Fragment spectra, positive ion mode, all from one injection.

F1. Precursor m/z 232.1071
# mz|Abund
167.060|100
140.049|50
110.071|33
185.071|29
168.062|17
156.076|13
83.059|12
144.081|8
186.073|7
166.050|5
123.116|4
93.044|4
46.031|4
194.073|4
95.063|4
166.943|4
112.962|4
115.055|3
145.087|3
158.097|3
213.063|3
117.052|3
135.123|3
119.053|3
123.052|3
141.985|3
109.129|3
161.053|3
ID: Candidate ion formulas, none certain: C12H14N3O2+ (69% of fragment height). If right, neutral C12H13N3O2, [M+H]+. If C12H14N3O2+: assigned ions: 185.071 C11H9N2O+, 167.060 C11H7N2+, 156.076 C6H10N3O2+, 144.081 C10H10N+, 140.049 C10H6N+, 110.071 C5H8N3+, 93.044 C5H5N2+, 83.059 C4H7N2+. Observed at 279 s.

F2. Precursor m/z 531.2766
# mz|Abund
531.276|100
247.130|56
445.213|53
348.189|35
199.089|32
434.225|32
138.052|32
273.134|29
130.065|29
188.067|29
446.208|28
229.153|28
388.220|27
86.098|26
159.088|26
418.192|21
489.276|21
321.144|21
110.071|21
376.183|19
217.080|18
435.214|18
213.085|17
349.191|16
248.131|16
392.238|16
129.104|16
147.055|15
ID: Ion C25H40N4NaO7+, likely [M+Na]+ of C25H40N4O7; structure open. A better scan would help confirm this. Observed at 280 s.
Assigned peaks: 86.098 = C5H12N+; 147.055 = C8H7N2O+; 418.192 = C19H29N3NaO6+; 489.276 = C25H37N4O6+ (H3NaO lost); 531.276 = C25H40N4NaO7+ precursor

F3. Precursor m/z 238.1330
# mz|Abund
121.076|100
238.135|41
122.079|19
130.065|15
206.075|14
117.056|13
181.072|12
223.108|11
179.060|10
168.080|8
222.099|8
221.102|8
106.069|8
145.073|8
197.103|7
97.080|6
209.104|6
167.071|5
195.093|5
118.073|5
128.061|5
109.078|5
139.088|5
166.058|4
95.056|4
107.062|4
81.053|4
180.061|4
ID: Ion C15H16N3+, likely [M+H]+ of C15H15N3; structure open. A better scan would help confirm this. Observed at 281 s.
Assigned peaks: 109.078 = C6H9N2+; 121.076 = C7H9N2+; 130.065 = C9H8N+; 168.080 = C12H10N+ (C3H6N2 lost); 179.060 = C12H7N2+ (C3H9N lost); 195.093 = C13H11N2+ (C2H5N lost); 238.135 = C15H16N3+ precursor

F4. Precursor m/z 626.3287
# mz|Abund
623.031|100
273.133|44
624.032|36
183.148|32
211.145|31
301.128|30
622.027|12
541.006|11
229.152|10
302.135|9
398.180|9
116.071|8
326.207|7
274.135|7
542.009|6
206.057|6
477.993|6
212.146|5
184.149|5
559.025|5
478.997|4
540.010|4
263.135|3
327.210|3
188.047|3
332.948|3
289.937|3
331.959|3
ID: Ion C31H44N7O7+, likely [M+H]+ of C31H43N7O7; structure open. Much of the strong signal is not assigned to this ion. Observed at 283 s.

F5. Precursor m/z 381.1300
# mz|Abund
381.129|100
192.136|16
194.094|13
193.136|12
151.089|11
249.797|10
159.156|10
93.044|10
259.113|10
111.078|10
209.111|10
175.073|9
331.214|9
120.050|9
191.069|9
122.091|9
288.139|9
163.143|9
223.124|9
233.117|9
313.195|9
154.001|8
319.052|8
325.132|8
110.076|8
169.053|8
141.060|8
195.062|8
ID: Tentative composition C20H22NaO6+. This ion alone may not settle the call. Observed at 286 s.

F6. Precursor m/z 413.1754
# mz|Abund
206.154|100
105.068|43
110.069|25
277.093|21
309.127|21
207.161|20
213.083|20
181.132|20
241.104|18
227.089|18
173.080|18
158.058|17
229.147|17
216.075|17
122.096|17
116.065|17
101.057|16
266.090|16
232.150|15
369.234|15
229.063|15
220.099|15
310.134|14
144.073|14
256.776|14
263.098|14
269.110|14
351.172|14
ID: Unassigned. Observed at 286 s.

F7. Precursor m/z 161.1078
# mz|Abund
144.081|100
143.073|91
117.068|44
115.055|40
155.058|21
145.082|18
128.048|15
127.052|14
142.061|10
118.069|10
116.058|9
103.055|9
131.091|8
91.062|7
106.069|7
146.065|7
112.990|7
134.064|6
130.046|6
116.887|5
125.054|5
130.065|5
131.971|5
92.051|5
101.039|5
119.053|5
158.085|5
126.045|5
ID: Tentatively Tryptamine, NCCc1c[nH]c2ccccc12 (C10H12N2, [M+H]+). Observed at 291 s.
Structure candidates for C10H12N2 [M+H]+, most likely first: Tryptamine, NCCc1c[nH]c2ccccc12 (0.61); none of these (0.39)
Assigned peaks: 92.051 = C6H6N+ (C4H7N lost); 101.039 = C8H5+ (C2H8N2 lost); 103.055 = C8H7+ (C2H6N2 lost); 115.055 = C9H7+ (CH6N2 lost); 117.068 = C9H9+ (CH4N2 lost); 130.065 = C9H8N+ (CH5N lost); 144.081 = C10H10N+ (NH3 lost)

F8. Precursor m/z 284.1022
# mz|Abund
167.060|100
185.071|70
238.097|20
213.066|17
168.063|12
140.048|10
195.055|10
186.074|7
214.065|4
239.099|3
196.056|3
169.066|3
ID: Tentatively 2-(9H-pyrido[3,4-b]indole-3-carbonylamino)propanoic acid, CC(NC(=O)c1cc2c(cn1)[nH]c1ccccc12)C(=O)O (C15H13N3O3, [M+H]+). Observed at 295 s.
Structure candidates for C15H13N3O3 [M+H]+, most likely first: 2-(9H-pyrido[3,4-b]indole-3-carbonylamino)propanoic acid, CC(NC(=O)c1cc2c(cn1)[nH]c1ccccc12)C(=O)O (0.51); CC(NC(=O)c1nccc2c1[nH]c1ccccc12)C(=O)O (in silico) (0.08); none of these (0.41)
Assigned peaks: 140.048 = C10H6N+; 167.060 = C11H7N2+; 185.071 = C11H9N2O+ (C4H5NO2 lost); 195.055 = C12H7N2O+ (C3H7NO2 lost); 213.066 = C12H9N2O2+ (C3H5NO lost); 238.097 = C14H12N3O+ (CH2O2 lost)

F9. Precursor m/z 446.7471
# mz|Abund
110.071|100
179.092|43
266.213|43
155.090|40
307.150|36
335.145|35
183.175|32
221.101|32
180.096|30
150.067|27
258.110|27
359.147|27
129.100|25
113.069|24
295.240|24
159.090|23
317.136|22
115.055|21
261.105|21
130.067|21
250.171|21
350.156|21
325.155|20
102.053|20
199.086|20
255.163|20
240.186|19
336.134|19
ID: Low-mass fragments fit 102.053 C4H8NO2+. Observed at 295 s.

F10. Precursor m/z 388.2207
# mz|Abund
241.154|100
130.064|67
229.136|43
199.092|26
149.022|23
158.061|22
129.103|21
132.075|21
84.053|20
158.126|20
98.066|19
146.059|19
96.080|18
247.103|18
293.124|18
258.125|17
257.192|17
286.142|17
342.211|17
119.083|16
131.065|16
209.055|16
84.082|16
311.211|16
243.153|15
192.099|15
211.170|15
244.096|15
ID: Tentative composition C21H30N3O4+. A better scan would help confirm this. Observed at 300 s.
Assigned peaks: 84.082 = C5H10N+; 96.080 = C6H10N+; 119.083 = C4H11N2O2+; 129.103 = C6H13N2O+; 130.064 = C9H8N+; 132.075 = C4H10N3O2+; 146.059 = C9H8NO+; 158.061 = C10H8NO+; 192.099 = C6H14N3O4+; 209.055 = C9H9N2O4+; 211.170 = C13H23O2+; 229.136 = C14H17N2O+; 241.154 = C12H21N2O3+; 244.096 = C14H14NO3+; 257.192 = C18H25O+; 286.142 = C17H20NO3+; 311.211 = C20H27N2O+ (CH3NO3 lost)

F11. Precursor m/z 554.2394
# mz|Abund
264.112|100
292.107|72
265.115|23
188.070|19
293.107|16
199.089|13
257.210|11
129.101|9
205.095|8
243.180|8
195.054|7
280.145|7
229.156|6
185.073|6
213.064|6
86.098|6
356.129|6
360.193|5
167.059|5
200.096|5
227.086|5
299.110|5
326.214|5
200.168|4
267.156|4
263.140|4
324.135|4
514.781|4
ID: Tentative composition C31H32N5O5+. Observed at 304 s.
Assigned peaks: 86.098 = C5H12N+; 129.101 = C6H13N2O+; 167.059 = C11H7N2+; 185.073 = C11H9N2O+; 188.070 = C11H10NO2+; 199.089 = C12H11N2O+; 227.086 = C18H11+; 263.140 = C14H19N2O3+; 264.112 = C16H14N3O+; 267.156 = C15H23O4+; 280.145 = C17H18N3O+; 299.110 = C21H15O2+; 356.129 = C23H18NO3+

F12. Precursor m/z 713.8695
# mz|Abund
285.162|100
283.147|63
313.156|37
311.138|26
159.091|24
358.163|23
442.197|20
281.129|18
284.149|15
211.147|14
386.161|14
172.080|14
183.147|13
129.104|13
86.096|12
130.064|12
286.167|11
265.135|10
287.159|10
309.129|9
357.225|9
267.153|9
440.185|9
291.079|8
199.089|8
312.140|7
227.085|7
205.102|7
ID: Low-mass fragments fit 129.104 C6H13N2O+, 86.096 C5H12N+. Observed at 304 s.

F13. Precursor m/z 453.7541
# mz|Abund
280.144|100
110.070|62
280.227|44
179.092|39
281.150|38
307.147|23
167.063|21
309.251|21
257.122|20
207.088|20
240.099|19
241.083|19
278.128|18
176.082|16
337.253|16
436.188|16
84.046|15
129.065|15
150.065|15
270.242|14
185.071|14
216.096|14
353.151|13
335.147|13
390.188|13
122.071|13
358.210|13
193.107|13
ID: Low-mass fragments fit 84.046 C4H6NO+. Often a marker: 84.046 (glutamate or glutamine fragment); isomers are possible. Observed at 305 s.

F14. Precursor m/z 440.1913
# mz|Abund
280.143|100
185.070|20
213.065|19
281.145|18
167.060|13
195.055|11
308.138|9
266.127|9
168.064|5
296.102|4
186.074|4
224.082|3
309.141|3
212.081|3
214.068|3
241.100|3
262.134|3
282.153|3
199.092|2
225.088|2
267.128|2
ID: Ion C22H26N5O5+, likely [M+H]+ of C22H25N5O5; structure open. Observed at 305 s.
Structure candidates for C22H25N5O5 [M+H]+, most likely first: CC(C)CC(NC(=O)c1cc2c(cn1)[nH]c1ccccc12)C(=O)NC(CC(N)=O)C(=O)O (in silico) (0.18); none of these (0.82)
Assigned peaks: 167.060 = C11H7N2+; 185.070 = C11H9N2O+; 195.055 = C12H7N2O+; 213.065 = C12H9N2O2+

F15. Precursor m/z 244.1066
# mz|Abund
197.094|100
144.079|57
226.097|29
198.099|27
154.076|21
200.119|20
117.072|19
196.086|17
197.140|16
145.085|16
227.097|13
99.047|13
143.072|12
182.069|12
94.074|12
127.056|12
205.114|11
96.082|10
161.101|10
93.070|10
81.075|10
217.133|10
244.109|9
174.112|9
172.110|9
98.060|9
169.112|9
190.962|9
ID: Tentative composition C13H14N3O2+. Observed at 305 s.
Assigned peaks: 93.070 = C7H9+; 96.082 = C6H10N+; 98.060 = C5H8NO+; 127.056 = C10H7+; 144.079 = C10H10N+; 196.086 = C12H10N3+ (CH4O2 lost); 200.119 = C12H14N3+ (CO2 lost); 226.097 = C13H12N3O+ (H2O lost); 244.109 = C13H14N3O2+ precursor

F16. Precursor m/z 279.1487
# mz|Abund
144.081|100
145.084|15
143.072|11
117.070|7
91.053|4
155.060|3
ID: Tentatively N-[2-(1H-indol-3-yl)ethyl]-N-methylbenzamide, CN(CCc1c[nH]c2ccccc12)C(=O)c1ccccc1 (C18H18N2O, [M+H]+). Observed at 306 s.
Structure candidates for C18H18N2O [M+H]+, most likely first: N-[2-(1H-indol-3-yl)ethyl]-N-methylbenzamide, CN(CCc1c[nH]c2ccccc12)C(=O)c1ccccc1 (0.67); none of these (0.33)
Assigned peaks: 91.053 = C7H7+; 117.070 = C9H9+; 144.081 = C10H10N+

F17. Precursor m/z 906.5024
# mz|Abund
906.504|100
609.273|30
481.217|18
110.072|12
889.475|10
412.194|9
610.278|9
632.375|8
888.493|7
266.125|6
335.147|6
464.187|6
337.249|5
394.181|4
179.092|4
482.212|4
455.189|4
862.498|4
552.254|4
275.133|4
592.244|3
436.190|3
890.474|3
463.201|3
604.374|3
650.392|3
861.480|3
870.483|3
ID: Tentatively CC(C)CCCCCCCCCC(=O)NC(C(=O)NCC(=O)NC(C)C(=O)NC1COC(=O)C(CCC(N)=O)NC(=O)C(CCC(N)=O)NC(=O)C(Cc2cnc[nH]2)NC1=O)C(C)O or a related isomer (C41H67N11O12, [M+H]+). Observed at 306 s.
Assigned peaks: 110.072 = C5H8N3+; 861.480 = C40H65N10O11+ (CH3NO lost); 870.483 = C41H64N11O10+ (2 H2O lost); 888.493 = C41H66N11O11+ (H2O lost); 889.475 = C41H65N10O12+ (NH3 lost); 890.474 = C40H64N11O12+ (CH4 lost); 906.504 = C41H68N11O12+ precursor

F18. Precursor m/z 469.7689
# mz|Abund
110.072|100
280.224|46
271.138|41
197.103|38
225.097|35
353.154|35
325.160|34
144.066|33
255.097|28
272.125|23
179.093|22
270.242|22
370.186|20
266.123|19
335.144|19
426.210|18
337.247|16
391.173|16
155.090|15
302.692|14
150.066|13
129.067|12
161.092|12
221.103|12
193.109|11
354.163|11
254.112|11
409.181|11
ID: Unassigned. Observed at 307 s.

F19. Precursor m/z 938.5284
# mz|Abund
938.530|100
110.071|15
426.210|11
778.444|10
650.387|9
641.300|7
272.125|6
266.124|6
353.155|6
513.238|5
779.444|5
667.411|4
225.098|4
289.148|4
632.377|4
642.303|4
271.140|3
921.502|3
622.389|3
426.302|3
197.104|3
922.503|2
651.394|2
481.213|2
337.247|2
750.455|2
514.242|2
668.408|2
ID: Ion C42H72N11O13+, likely [M+H]+ of C42H71N11O13; structure open. Observed at 308 s.
Structure candidates for C42H71N11O13 [M+H]+, most likely first: CCCCCCCCCCCCCC(=O)NC(CO)C(=O)NCC(=O)NC(C)C(=O)NC(CO)C(=O)NC(Cc1cnc[nH]1)C(=O)NC(CCC(N)=O)C(=O)NC(CCC(N)=O)C(=O)OC (in silico) (0.10); none of these (0.90)
Assigned peaks: 110.071 = C5H8N3+; 921.502 = C42H69N10O13+ (NH3 lost); 922.503 = C41H68N11O13+ (CH4 lost); 938.530 = C42H72N11O13+ precursor

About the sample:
Source given for the study: environmental samples
Acquired on: maXis
Preparation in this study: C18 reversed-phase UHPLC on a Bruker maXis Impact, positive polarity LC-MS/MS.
Setting: cave
Material: bacterial isolate
Title: Cave Bacteria Metabolic Profiling
